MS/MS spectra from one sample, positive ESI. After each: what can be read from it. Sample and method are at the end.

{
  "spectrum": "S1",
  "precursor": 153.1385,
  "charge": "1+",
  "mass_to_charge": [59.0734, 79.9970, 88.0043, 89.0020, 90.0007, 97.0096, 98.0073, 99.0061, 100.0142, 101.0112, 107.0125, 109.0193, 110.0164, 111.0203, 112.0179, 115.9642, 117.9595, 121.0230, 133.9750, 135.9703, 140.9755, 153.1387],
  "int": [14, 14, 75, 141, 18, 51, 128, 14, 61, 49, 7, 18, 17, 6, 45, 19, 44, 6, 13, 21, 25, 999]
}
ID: Tentative composition C9H17N2+. Another ion of the same compound would help confirm this. It comes off at 9.2 min.

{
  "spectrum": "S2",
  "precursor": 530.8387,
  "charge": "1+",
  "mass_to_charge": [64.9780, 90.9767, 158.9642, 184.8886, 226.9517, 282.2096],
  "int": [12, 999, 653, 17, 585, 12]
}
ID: Probably not a sample metabolite as such: salt cluster ion, C5H9O12Cl2Na7K+. (p = 0.85). It comes off at 9.2 min.

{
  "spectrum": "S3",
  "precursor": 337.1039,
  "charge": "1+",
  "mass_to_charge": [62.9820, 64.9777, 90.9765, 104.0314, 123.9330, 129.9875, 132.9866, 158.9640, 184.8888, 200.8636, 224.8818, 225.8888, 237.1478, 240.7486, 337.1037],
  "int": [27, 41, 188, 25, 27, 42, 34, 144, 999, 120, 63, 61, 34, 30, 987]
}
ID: Tentative composition C18H18NaO5+. Another ion of the same compound would help confirm this. Much of the strong signal is not assigned to this ion. It comes off at 9.2 min.

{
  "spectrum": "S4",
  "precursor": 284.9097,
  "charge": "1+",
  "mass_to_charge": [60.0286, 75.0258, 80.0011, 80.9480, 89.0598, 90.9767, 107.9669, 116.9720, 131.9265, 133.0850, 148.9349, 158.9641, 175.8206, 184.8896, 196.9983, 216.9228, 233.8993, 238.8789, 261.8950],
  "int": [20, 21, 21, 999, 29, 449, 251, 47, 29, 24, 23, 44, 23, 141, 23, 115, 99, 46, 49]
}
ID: Likely inorganic or metal-containing ion. (p = 0.80). It comes off at 9.2 min.

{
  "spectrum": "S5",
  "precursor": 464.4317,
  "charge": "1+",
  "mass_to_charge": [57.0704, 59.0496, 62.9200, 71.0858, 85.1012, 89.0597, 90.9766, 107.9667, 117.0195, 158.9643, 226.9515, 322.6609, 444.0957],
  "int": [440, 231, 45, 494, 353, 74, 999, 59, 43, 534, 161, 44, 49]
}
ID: Tentative composition C26H58NO5+. This scan alone may not settle the call. Much of the strong signal is not assigned to this ion. It comes off at 9.2 min.

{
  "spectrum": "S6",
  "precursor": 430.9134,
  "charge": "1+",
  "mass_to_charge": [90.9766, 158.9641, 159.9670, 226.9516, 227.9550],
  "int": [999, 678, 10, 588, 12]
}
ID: Likely inorganic or metal-containing ion. (p = 0.80). It comes off at 9.2 min.

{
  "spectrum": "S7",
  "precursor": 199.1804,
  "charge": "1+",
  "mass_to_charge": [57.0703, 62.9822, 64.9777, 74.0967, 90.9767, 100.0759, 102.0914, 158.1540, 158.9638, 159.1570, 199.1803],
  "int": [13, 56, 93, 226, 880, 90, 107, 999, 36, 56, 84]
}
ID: Tentative composition C11H23N2O+. (p = 0.89). It comes off at 9.2 min.

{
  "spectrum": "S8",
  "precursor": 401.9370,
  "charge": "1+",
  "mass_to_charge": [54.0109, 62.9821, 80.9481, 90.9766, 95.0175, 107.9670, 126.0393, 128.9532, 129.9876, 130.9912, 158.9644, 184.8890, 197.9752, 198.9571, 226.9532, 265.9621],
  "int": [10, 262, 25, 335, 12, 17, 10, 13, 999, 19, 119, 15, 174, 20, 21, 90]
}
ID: Likely inorganic or metal-containing ion. (p = 0.80). It comes off at 9.3 min.

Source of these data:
Run details: a blank or control run
